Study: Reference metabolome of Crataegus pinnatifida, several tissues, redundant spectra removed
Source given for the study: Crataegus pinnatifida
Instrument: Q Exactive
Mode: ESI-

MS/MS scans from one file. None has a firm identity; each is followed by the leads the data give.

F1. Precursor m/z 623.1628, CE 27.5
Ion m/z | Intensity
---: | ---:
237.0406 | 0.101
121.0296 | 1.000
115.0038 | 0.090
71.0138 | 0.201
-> Low-mass fragments fit 115.0038 C4H3O4-, 71.0138 C3H3O2-. Formula candidates: C28H31O16- (96% of fragment height); C39H28O6P- (100% of fragment height). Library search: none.

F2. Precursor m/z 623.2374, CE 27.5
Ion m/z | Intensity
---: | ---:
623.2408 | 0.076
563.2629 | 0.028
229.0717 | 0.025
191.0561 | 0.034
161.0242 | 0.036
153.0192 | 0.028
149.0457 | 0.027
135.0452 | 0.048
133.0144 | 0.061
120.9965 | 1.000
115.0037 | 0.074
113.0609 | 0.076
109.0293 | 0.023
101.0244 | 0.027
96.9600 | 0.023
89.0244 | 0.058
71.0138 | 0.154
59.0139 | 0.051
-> Low-mass fragments fit 115.0037 C4H3O4-, 113.0609 C6H9O2-, 89.0244 C3H5O3-, 71.0138 C3H3O2-, 59.0139 C2H3O2-. Formula candidates: C27H43O14S- (97% of fragment height). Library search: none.

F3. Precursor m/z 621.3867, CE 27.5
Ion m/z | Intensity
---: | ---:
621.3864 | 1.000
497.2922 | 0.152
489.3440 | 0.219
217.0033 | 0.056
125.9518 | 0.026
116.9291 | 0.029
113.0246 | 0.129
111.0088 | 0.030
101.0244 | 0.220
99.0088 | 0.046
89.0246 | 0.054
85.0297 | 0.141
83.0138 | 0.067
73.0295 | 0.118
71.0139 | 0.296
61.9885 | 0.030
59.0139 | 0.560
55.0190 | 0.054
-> Precursor loses C5H8O4 to 489.3440. Formula candidates: C32H53N4O8- (90% of fragment height). If right, neutral C32H54N4O8, [M-H]-. If C32H53N4O8-: main product ions: 497.2922 C30H41O6-, 113.0246 C5H5O3-, 111.0088 C5H3O3-, 101.0244 C4H5O3-, 99.0088 C4H3O3-, 89.0246 C3H5O3-, 85.0297 C4H5O2-, 83.0138 C4H3O2-, 73.0295 C3H5O2-, 71.0139 C3H3O2-, 59.0139 C2H3O2-, 55.0190 C3H3O-. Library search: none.

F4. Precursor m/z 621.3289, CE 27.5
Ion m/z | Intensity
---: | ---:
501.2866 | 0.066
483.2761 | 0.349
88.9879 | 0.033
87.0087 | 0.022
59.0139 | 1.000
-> Ion formula probably C33H49O11-. Estimated probability 0.65.
Fragment ions: 59.0139 C2H3O2- | 483.2761 C29H39O6- (loss of C4H10O5) | 501.2866 C29H41O7- (loss of C4H8O4)

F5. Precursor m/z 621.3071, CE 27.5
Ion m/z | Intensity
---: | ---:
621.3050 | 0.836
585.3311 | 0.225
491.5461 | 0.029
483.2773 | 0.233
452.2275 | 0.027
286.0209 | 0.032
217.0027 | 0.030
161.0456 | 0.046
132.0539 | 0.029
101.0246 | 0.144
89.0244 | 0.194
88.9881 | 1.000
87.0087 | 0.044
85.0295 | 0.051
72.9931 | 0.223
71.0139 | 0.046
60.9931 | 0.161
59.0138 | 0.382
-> Precursor loses HCl to 585.3311. Low-mass fragments fit 101.0246 C4H5O3-, 89.0244 C3H5O3-, 85.0295 C4H5O2-, 72.9931 C2HO3-, 59.0138 C2H3O2-. Commonly read as 89.0244 (lactate), though other structures fit. No confident formula. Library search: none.

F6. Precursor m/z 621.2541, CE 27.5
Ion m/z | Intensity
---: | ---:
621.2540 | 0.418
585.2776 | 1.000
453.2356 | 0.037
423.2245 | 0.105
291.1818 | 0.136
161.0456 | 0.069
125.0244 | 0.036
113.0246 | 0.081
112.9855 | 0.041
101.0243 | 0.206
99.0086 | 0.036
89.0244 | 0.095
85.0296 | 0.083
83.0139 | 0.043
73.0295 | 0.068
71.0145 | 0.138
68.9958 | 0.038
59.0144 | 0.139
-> Precursor loses HCl to 585.2776. Low-mass fragments fit 161.0456 C6H9O5-, 113.0246 C5H5O3-, 101.0243 C4H5O3-, 89.0244 C3H5O3-, 85.0296 C4H5O2-, 73.0295 C3H5O2-, 59.0144 C2H3O2-. No confident formula. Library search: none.

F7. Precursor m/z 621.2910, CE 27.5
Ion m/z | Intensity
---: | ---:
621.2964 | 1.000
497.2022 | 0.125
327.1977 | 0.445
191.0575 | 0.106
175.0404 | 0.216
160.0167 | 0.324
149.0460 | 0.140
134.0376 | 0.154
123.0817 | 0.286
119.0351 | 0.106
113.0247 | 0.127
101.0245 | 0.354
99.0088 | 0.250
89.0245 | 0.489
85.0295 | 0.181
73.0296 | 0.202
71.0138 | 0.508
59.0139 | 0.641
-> Formula candidates: C32H45O12- (90% of fragment height). If right, neutral C32H46O12, [M-H]-. If C32H45O12-: assigned ions: 497.2022 C24H33O11-, 327.1977 C21H27O3-, 175.0404 C10H7O3-, 149.0460 C5H9O5-, 123.0817 C8H11O-, 119.0351 C4H7O4-, 113.0247 C5H5O3-, 101.0245 C4H5O3-, 99.0088 C4H3O3-, 89.0245 C3H5O3-, 85.0295 C4H5O2-, 73.0296 C3H5O2-, 71.0138 C3H3O2-, 59.0139 C2H3O2-. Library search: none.

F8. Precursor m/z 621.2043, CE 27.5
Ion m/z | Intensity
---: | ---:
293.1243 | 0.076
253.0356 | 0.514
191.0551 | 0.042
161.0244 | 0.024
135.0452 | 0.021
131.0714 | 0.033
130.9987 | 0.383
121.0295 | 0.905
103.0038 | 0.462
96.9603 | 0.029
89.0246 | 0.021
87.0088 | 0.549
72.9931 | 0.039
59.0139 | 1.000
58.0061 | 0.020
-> Formula candidates: C26H37O17- (95% of fragment height). If C26H37O17-: peaks explained: 293.1243 C12H21O8-, 253.0356 C11H9O7-, 130.9987 C4H3O5-, 121.0295 C7H5O2-, 103.0038 C3H3O4-, 87.0088 C3H3O3-, 59.0139 C2H3O2-. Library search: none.

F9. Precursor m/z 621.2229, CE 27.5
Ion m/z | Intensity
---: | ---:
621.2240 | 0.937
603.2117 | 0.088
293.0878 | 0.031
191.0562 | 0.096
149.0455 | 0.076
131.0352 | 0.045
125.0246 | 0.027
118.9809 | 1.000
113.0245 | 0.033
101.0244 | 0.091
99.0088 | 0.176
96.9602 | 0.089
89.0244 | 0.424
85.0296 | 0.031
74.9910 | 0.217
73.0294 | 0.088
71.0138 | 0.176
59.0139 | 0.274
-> Low-mass fragments fit 149.0455 C5H9O5-, 101.0244 C4H5O3-, 99.0088 C4H3O3-, 89.0244 C3H5O3-, 73.0294 C3H5O2-, 71.0138 C3H3O2-, 59.0139 C2H3O2-. Commonly read as 89.0244 (lactate), though other structures fit. Formula candidates: C28H37N4O10S- (100% of fragment height); C27H41O14S- (98% of fragment height). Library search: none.

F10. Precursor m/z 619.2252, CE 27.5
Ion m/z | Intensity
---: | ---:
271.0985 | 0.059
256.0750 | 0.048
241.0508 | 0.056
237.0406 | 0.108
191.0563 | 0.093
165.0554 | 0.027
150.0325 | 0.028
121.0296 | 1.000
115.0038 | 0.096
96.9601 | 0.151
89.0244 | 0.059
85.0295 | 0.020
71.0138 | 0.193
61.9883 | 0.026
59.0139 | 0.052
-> Low-mass fragments fit 115.0038 C4H3O4-, 89.0244 C3H5O3-, 71.0138 C3H3O2-, 59.0139 C2H3O2-. No confident formula. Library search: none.

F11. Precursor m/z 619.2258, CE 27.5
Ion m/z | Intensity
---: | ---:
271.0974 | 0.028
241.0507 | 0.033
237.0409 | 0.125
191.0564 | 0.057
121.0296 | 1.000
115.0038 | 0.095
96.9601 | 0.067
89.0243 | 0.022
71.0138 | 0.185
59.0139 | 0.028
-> Low-mass fragments fit 115.0038 C4H3O4-, 71.0138 C3H3O2-. Formula candidates: C27H39O16- (92% of fragment height). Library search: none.

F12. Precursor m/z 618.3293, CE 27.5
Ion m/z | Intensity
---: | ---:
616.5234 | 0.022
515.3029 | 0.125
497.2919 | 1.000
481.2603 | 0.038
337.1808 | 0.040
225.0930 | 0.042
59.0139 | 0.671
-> Low-mass fragments fit 59.0139 C2H3O2-. Formula candidates: C33H48NO10- (88% of fragment height). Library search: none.

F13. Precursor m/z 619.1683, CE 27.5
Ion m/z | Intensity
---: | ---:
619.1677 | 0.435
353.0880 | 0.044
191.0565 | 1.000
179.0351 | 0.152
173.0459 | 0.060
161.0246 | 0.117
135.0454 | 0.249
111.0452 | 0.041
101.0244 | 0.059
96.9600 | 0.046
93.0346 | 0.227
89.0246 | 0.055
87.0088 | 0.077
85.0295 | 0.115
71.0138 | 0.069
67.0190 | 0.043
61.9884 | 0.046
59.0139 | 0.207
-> Low-mass fragments fit 173.0459 C7H9O5-, 101.0244 C4H5O3-, 93.0346 C6H5O-, 89.0246 C3H5O3-, 87.0088 C3H3O3-, 85.0295 C4H5O2-, 71.0138 C3H3O2-, 59.0139 C2H3O2-. Commonly read as 93.0346 (phenolate), though other structures fit. Formula candidates: C29H31O15- (91% of fragment height). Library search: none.

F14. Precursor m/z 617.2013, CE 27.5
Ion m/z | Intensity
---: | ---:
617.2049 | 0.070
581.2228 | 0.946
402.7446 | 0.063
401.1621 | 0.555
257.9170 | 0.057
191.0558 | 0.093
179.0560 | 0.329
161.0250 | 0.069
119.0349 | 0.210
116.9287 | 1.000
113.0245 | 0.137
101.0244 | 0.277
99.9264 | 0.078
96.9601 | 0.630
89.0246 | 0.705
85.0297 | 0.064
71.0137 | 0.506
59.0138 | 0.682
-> Ion formula probably C28H38ClO13-. Estimated probability 0.78.
Fragment ions: 59.0138 C2H3O2- | 71.0137 C3H3O2- | 85.0297 C4H5O2- | 89.0246 C3H5O3- | 101.0244 C4H5O3- | 113.0245 C5H5O3- | 119.0349 C4H7O4- | 161.0250 C9H5O3- | 179.0560 C6H11O6- | 191.0558 C7H11O6- | 401.1621 C22H25O7- | 581.2228 C28H37O13- (loss of HCl) | 617.2049 precursor

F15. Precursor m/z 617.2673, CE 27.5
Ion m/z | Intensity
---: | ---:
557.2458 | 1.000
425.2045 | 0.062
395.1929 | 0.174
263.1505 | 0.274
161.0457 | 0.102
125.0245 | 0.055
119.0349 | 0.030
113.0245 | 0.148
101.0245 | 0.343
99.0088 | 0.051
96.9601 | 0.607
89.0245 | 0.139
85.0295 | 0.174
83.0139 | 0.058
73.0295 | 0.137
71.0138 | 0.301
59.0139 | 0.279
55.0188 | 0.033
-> Precursor loses C2H4O2 to 557.2458. Low-mass fragments fit 161.0457 C6H9O5-, 125.0245 C6H5O3-, 113.0245 C5H5O3-, 101.0245 C4H5O3-, 99.0088 C4H3O3-, 89.0245 C3H5O3-, 85.0295 C4H5O2-, 83.0139 C4H3O2-, 73.0295 C3H5O2-, 71.0138 C3H3O2-, 59.0139 C2H3O2-. No confident formula. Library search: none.

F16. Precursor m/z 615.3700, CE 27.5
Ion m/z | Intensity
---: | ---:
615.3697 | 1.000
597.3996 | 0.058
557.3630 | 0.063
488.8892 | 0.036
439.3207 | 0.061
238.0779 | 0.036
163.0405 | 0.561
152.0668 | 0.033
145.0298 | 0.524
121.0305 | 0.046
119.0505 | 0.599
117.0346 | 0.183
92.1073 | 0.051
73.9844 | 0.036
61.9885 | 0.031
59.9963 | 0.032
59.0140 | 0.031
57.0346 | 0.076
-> Low-mass fragments fit 59.0140 C2H3O2-, 57.0346 C3H5O-. No confident formula. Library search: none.

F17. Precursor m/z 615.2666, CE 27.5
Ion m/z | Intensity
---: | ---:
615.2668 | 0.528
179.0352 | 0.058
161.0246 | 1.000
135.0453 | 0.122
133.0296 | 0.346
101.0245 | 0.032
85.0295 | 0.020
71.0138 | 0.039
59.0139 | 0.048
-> Formula candidates: C29H43O14- (95% of fragment height). If right, neutral C29H44O14, [M-H]-. If C29H43O14-: fragments: 179.0352 C9H7O4-, 161.0246 C9H5O3-, 135.0453 C8H7O2-, 133.0296 C8H5O2-, 59.0139 C2H3O2-. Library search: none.

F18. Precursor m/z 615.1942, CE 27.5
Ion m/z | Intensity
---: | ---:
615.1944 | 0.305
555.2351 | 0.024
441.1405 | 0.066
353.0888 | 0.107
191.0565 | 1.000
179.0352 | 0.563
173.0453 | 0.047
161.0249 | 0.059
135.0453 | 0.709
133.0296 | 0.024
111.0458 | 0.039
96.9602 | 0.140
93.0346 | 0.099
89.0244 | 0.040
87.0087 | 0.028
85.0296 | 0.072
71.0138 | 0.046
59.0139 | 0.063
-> Low-mass fragments fit 93.0346 C6H5O-, 85.0296 C4H5O2-, 59.0139 C2H3O2-. Formula candidates: C27H35O16- (92% of fragment height); C28H31N4O12- (92% of fragment height). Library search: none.

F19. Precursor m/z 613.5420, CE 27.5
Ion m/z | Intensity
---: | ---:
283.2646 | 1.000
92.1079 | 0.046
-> Formula candidates: C37H73O6- (66% of fragment height). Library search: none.

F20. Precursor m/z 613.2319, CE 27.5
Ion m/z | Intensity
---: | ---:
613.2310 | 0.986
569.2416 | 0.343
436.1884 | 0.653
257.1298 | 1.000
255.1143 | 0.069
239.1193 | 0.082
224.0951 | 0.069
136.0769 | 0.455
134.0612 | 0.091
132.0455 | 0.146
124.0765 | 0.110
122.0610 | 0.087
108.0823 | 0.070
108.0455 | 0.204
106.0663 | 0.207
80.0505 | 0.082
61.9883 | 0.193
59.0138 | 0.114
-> Precursor loses CO2 to 569.2416. Low-mass fragments fit 136.0769 C8H10NO-, 124.0765 C7H10NO-, 122.0610 C7H8NO-, 108.0823 C7H10N-, 108.0455 C6H6NO-, 106.0663 C7H8N-, 80.0505 C5H6N-, 59.0138 C2H3O2-. Formula candidates: C32H38ClN2O8- (100% of fragment height). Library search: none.

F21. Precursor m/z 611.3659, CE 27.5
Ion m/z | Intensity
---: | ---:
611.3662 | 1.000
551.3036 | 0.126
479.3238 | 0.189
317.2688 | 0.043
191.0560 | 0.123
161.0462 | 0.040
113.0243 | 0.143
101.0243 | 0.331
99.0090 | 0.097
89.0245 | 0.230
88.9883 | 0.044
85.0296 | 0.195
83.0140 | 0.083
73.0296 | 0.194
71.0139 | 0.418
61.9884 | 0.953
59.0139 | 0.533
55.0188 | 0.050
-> Precursor loses C5H8O4 to 479.3238. Formula candidates: C30H51N4O9- (95% of fragment height). If C30H51N4O9-: fragments: 191.0560 C7H11O6-, 113.0243 C5H5O3-, 101.0243 C4H5O3-, 99.0090 C4H3O3-, 89.0245 C3H5O3-, 88.9883 C2HO4-, 85.0296 C4H5O2-, 83.0140 C4H3O2-, 73.0296 C3H5O2-, 71.0139 C3H3O2-, 59.0139 C2H3O2-, 55.0188 C3H3O-. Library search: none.

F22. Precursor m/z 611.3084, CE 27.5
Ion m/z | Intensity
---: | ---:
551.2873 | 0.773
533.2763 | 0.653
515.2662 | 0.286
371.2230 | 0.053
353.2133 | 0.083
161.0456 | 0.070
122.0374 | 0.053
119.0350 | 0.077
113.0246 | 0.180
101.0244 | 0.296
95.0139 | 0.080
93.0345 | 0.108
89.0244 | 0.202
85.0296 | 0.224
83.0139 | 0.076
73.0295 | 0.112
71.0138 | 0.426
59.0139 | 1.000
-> Precursor loses C2H4O2 to 551.2873. Low-mass fragments fit 161.0456 C6H9O5-, 119.0350 C4H7O4-, 113.0246 C5H5O3-, 101.0244 C4H5O3-, 95.0139 C5H3O2-, 93.0345 C6H5O-, 89.0244 C3H5O3-, 85.0296 C4H5O2-, 83.0139 C4H3O2-, 73.0295 C3H5O2-, 71.0138 C3H3O2-, 59.0139 C2H3O2-. Commonly read as 113.0246 (hexuronic acid or hexose fragment), 89.0244 (lactate), though other structures fit. Formula candidates: C31H47O12- (100% of fragment height). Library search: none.

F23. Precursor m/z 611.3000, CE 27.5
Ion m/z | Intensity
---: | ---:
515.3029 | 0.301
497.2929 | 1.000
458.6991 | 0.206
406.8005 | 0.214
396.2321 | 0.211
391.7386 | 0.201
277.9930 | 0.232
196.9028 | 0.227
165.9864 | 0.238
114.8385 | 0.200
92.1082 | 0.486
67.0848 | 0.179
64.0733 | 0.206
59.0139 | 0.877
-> Tentatively Oleandrin, COC1CC(OC2CCC3(C)C(CCC4C3CCC3(C)C(C5=CC(=O)OC5)C(OC(C)=O)CC43O)C2)OC(C)C1O or a related isomer (C32H48O9, [M+Cl]-).

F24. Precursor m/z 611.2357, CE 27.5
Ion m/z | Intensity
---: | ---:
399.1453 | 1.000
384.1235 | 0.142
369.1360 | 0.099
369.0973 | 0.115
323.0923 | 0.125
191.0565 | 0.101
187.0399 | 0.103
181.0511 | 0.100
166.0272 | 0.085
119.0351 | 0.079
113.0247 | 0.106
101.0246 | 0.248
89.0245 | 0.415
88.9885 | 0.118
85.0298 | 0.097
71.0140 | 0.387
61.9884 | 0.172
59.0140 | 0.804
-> Ion formula probably C29H39O14-. Estimated probability 0.87.
Fragment ions: 59.0140 C2H3O2- | 71.0140 C3H3O2- | 85.0298 C4H5O2- | 88.9885 C2HO4- | 89.0245 C3H5O3- | 101.0246 C4H5O3- | 113.0247 C5H5O3- | 119.0351 C4H7O4- | 181.0511 C9H9O4- | 187.0399 C11H7O3- | 191.0565 C7H11O6- | 323.0923 C19H15O5- | 399.1453 C22H23O7-

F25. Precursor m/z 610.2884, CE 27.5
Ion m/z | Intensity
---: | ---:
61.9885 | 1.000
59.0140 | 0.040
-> Formula candidates: C27H48NO12S- (100% of fragment height). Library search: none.
